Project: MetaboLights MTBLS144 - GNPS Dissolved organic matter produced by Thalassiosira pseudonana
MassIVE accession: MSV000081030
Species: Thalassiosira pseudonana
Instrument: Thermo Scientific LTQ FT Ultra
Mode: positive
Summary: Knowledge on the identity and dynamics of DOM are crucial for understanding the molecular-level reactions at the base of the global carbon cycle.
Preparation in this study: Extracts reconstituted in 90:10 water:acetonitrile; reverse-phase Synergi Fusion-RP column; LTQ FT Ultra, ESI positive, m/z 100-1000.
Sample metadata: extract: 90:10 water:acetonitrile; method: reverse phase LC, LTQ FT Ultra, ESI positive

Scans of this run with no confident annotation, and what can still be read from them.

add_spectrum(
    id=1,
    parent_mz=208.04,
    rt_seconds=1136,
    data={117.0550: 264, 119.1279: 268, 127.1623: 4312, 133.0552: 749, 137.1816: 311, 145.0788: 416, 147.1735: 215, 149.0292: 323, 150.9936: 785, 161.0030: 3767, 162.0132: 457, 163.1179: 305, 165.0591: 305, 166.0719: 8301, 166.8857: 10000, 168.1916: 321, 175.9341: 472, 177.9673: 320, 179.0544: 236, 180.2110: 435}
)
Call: Reads as inorganic or metal-containing ion. This scan alone may not settle the call. Confidence 0.78.

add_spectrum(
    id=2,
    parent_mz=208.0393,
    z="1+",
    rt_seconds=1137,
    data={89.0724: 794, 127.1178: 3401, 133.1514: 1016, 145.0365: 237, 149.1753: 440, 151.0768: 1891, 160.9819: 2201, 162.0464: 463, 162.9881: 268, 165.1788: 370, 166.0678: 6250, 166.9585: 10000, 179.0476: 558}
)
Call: Reads as inorganic or metal-containing ion. This scan alone may not settle the call. Confidence 0.78.

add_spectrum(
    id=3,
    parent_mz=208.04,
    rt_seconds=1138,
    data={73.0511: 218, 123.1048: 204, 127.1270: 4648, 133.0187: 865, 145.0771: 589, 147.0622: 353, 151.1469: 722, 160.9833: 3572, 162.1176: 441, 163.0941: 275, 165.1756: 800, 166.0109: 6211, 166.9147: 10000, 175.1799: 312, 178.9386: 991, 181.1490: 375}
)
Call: Reads as inorganic or metal-containing ion. This scan alone may not settle the call. Confidence 0.78.

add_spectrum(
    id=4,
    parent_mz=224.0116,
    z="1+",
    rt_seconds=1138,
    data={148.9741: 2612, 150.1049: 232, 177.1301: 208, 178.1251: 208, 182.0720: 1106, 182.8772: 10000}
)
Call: Reads as inorganic or metal-containing ion. This scan alone may not settle the call. Confidence 0.78.

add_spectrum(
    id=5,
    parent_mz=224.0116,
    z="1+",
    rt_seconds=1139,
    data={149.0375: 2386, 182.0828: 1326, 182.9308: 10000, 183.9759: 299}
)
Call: Reads as inorganic or metal-containing ion. This scan alone may not settle the call. Confidence 0.78.

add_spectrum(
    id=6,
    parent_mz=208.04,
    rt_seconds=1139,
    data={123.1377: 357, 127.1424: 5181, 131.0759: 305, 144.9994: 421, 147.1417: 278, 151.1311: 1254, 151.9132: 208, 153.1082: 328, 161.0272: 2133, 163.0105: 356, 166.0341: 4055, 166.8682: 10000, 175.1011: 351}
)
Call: Reads as inorganic or metal-containing ion. This scan alone may not settle the call. Confidence 0.78.

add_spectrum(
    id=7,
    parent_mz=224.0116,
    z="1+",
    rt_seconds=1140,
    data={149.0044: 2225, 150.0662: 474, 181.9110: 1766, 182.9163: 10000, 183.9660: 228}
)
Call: Reads as inorganic or metal-containing ion. Confidence 0.80.

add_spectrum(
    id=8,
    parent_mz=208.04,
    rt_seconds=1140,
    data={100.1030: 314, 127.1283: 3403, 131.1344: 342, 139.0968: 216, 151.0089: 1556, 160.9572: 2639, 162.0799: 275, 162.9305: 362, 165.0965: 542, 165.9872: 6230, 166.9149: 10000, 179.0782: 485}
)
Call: Reads as inorganic or metal-containing ion. This scan alone may not settle the call. Confidence 0.78.
